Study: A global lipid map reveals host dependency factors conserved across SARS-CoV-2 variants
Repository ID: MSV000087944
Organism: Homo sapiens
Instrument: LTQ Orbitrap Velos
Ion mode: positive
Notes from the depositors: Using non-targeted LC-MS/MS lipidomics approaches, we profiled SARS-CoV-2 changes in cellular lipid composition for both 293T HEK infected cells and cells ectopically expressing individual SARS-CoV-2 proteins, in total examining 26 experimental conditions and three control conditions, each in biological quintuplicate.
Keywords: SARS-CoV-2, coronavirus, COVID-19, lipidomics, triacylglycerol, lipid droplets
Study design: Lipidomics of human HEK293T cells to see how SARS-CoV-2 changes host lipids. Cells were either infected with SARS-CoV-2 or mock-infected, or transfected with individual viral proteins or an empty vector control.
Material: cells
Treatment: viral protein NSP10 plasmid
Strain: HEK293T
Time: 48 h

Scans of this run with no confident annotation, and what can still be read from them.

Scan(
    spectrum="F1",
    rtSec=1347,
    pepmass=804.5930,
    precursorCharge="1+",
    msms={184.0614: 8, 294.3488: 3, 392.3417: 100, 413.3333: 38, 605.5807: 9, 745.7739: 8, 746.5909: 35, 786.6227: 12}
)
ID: Ion formula C47H83NO7P+; adduct and structure open. Likely class: Glycerophospholipids. This scan alone may not settle the call.
Assigned peaks: 184.0614 C8H10NO4+

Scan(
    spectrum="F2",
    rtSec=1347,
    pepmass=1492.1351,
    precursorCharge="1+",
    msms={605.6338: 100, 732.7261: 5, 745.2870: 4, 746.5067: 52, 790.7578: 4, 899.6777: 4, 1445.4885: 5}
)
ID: Tentative composition C82H161N2O16P2+. Another ion of the same compound would help confirm this. Much of the strong signal is not assigned to this ion.

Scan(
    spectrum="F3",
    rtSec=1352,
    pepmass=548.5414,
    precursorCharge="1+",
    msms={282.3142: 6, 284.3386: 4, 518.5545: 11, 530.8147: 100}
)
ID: Ion formula C36H70NO2+; adduct and structure open. This scan alone may not settle the call. Much of the strong signal is not assigned to this ion.

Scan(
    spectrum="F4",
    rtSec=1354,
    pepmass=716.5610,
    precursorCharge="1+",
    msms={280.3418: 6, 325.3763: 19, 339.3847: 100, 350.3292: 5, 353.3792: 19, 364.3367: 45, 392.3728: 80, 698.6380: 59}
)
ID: Tentative composition C40H79NO7P+. This scan alone may not settle the call.

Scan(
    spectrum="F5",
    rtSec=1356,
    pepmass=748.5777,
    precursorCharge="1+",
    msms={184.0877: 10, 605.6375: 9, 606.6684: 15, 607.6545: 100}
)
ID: Tentative composition C41H81NO8P+. What was isolated is the M+2 isotope of that ion.

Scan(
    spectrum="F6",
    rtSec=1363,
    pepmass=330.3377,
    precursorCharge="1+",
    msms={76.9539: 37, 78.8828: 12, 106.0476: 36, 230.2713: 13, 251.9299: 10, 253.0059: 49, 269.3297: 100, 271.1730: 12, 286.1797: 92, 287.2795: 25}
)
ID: Tentative composition C20H44NO2+. Much of the strong signal is not assigned to this ion.

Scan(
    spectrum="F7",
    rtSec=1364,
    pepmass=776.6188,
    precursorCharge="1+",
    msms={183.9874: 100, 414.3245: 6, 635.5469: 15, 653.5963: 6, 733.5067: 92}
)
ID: Tentative composition C43H87NO8P+. This scan alone may not settle the call.

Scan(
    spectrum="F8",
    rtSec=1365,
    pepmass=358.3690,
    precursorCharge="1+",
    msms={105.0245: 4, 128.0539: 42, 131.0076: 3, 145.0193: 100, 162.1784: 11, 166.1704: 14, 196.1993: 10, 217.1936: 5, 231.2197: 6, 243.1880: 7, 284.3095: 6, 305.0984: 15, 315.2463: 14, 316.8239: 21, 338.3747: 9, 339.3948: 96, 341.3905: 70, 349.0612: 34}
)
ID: Tentative composition C22H48NO2+.

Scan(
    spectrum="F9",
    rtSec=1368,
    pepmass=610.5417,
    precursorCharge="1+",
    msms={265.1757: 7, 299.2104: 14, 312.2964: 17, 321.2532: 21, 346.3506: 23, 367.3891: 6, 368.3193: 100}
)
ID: Tentative composition C37H72NO5+. This scan alone may not settle the call.

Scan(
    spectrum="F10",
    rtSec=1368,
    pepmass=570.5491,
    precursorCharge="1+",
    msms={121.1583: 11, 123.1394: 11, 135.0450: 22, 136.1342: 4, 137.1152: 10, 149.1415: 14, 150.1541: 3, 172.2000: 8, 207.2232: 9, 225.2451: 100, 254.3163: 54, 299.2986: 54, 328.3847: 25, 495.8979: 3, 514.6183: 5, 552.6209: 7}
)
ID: Tentative composition C35H72NO4+. This scan alone may not settle the call. Much of the strong signal is not assigned to this ion.

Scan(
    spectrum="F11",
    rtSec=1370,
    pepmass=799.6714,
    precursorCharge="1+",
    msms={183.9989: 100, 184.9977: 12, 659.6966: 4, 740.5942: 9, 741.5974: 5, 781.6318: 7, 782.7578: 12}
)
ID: Tentative composition C46H92N2O6P+. This scan alone may not settle the call.

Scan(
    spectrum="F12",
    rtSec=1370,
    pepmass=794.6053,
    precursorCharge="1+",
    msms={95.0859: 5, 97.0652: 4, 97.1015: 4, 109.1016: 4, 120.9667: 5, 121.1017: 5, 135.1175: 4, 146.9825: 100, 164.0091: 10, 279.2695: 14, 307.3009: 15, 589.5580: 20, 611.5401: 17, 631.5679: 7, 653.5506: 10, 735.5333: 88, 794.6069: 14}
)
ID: Tentatively the lipid PC O-36:2 (C44H86NO7P, [M+Na]+).
Assigned peaks: 95.0859 C7H11+; 97.0652 C6H9O+; 121.1017 C9H13+; 146.9825 C2H5NaO4P+; 164.0091 C2H8NNaO4P+; 279.2695 C19H35O+; 307.3009 C21H39O+; 589.5580 C39H73O3+; 735.5333 C41H77NaO7P+ (C3H9N lost); 794.6069 precursor

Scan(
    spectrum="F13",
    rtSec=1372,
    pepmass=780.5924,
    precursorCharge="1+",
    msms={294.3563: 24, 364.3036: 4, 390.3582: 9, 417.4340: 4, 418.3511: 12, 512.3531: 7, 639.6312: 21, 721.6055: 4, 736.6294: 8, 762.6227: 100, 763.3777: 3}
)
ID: Tentative composition C45H83NO7P+. Much of the strong signal is not assigned to this ion.

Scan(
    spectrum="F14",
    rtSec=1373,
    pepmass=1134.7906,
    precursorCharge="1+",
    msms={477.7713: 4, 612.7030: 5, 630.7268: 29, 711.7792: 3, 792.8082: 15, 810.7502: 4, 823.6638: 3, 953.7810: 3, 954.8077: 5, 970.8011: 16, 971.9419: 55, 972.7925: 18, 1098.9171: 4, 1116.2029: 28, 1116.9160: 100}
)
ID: Tentative composition C60H112NO18+. This scan alone may not settle the call.

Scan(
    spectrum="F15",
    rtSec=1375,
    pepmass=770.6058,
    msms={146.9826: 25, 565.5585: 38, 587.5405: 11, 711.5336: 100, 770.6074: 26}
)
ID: C42H86NNaO7P+; most likely C42H86NO7P as [M+Na]+. No structure assigned. Likely class: Glycerophospholipids.
Assigned peaks: 146.9826 C2H5NaO4P+; 565.5585 C37H73O3+; 711.5336 C39H77NaO7P+ (C3H9N lost); 770.6074 precursor

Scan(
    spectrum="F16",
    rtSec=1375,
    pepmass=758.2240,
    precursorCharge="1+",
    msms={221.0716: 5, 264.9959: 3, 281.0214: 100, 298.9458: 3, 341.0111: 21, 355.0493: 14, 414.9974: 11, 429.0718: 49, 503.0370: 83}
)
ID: Likely siloxane background ion. This scan alone may not settle the call.

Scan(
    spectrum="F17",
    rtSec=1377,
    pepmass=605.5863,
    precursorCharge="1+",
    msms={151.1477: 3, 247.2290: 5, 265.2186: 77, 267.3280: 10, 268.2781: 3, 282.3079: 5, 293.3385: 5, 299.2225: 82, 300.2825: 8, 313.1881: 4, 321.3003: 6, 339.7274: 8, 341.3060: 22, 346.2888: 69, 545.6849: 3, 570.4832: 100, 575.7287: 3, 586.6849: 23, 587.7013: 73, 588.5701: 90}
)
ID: Likely inorganic or metal-containing ion. This scan alone may not settle the call.

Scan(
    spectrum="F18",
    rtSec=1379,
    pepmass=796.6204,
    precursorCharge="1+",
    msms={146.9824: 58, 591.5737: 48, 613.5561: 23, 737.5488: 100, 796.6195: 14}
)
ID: Tentative composition C44H88NNaO7P+. Likely class: Glycerophospholipids.
Assigned peaks: 146.9824 C2H5NaO4P+; 591.5737 C39H75O3+; 737.5488 C41H79NaO7P+ (C3H9N lost); 796.6195 precursor

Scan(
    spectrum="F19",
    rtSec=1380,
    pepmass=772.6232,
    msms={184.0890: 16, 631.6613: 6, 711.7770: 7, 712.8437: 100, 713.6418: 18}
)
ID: Tentative composition C44H87NO7P+. Much of the strong signal is not assigned to this ion.
